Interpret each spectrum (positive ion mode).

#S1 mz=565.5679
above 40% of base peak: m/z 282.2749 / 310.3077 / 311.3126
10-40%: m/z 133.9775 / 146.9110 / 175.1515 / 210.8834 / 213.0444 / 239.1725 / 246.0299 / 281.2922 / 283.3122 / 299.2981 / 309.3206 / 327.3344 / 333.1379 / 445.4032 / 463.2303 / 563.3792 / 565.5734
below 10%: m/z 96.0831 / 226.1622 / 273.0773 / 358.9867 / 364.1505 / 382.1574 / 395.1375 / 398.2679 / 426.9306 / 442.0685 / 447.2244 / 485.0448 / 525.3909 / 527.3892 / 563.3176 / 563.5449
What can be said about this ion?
Composition C36H73N2O2+; not identified further. This scan alone may not settle the call. Some main peaks are unassigned, so the spectrum may be mixed. Elutes at 597 s.

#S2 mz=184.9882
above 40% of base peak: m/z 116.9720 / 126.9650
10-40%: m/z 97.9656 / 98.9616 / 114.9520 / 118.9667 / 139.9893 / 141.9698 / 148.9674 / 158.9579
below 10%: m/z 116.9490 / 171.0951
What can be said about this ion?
Reads as inorganic or metal-containing ion. (p = 0.80). Elutes at 626 s.

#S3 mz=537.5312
above 40% of base peak: m/z 282.2772 [C18H36NO+]
10-40%: m/z 281.2964 [C18H37N2+] / 283.2840
below 10%: m/z 299.3104 / 318.7800 / 408.7878
Best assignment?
C34H69N2O2+; most likely C34H68N2O2 as [M+H]+. No structure assigned. This scan alone may not settle the call. (p = 0.91). Elutes at 627 s.
Structure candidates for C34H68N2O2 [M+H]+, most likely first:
  N-[2-(hexadecanoylamino)ethyl]hexadecanamide, CCCCCCCCCCCCCCCC(=O)NCCNC(=O)CCCCCCCCCCCCCCC: 45%
  none of these: 55%

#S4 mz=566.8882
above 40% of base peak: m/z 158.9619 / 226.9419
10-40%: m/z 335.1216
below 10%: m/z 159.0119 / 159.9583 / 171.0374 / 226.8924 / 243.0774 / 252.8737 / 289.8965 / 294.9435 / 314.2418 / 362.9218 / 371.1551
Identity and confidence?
Reads as inorganic or metal-containing ion. This scan alone may not settle the call. (p = 0.72). Elutes at 735 s.

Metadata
Mass spectrometer: maXis
Sample metadata: method: UPLC C18 reversed phase, maXis Q-TOF, ESI positive; run type: blank
Study: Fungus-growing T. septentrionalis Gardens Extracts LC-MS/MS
Keywords: Trachymyrmex septentrionalis
MassIVE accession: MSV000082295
